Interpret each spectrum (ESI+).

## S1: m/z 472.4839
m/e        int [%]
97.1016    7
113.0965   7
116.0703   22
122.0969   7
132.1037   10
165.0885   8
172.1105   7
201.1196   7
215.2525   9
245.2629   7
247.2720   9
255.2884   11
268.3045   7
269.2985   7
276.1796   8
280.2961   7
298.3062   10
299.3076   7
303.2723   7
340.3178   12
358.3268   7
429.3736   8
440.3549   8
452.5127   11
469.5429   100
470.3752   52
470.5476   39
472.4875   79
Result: Small ions: 122.0969 C8H12N+, 116.0703 C5H10NO2+, 113.0965 C7H13O+, 97.1016 C7H13+. RT = 11.7 min

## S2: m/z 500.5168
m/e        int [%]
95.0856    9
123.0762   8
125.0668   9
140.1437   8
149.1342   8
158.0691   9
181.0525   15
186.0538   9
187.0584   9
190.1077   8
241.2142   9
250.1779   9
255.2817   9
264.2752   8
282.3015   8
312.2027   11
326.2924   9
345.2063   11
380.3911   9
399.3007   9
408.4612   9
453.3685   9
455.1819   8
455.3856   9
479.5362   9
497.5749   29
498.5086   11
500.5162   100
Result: Small ions: 140.1437 C9H18N+, 95.0856 C7H11+. RT = 10.0 min

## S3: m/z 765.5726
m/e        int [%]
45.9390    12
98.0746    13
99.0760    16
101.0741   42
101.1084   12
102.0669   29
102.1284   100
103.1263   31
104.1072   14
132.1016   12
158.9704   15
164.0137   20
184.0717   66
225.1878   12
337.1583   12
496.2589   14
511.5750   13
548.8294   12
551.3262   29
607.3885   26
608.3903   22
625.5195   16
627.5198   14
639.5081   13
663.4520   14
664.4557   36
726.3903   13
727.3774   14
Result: A weak lead: PS O-34:1, C40H78NO9P, [M+NH4]+. Confidence 0.58. RT = 11.5 min.
Peak assignments: 102.1284: C6H16N+; 104.1072: C5H14NO+; 132.1016: C6H14NO2+; 158.9704: C4H2NO4P+•; 184.0717: C5H15NO4P+; 608.3903: C30H59NO9P+; 664.4557: C34H67NO9P+

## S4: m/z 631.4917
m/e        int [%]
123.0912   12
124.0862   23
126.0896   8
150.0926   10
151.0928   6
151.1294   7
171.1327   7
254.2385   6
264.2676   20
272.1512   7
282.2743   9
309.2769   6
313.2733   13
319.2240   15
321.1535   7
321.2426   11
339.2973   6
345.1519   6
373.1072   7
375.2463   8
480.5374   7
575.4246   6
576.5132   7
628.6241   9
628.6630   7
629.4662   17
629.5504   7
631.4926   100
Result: Small ions: 123.0912 C7H11N2+. RT = 10.9 min

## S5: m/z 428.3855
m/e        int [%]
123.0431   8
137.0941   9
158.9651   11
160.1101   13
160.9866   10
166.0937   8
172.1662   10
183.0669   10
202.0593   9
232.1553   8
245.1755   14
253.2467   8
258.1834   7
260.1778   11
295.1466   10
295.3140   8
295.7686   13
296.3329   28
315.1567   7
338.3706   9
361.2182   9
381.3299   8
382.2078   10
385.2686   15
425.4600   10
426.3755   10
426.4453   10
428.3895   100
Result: Ion formula probably C29H50NO+. RT = 11.9 min

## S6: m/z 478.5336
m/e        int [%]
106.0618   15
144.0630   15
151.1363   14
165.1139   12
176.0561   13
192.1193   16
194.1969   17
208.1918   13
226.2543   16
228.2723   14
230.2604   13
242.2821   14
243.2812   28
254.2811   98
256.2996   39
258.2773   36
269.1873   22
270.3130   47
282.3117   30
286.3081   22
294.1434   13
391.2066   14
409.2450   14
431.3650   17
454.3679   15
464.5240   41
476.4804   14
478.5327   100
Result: Ion formula probably C33H68N+. Some main peaks are unassigned, so the spectrum may be mixed. RT = 12.1 min

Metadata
Organism: Homo sapiens
Mass spectrometer: maXis
Sample: treatment: culture in medium at set pH; material: cystic fibrosis sputum; dose: pH 6.5; clinical group: cystic fibrosis
Dataset: WinCF pH Experiment Dec 2015
Accession: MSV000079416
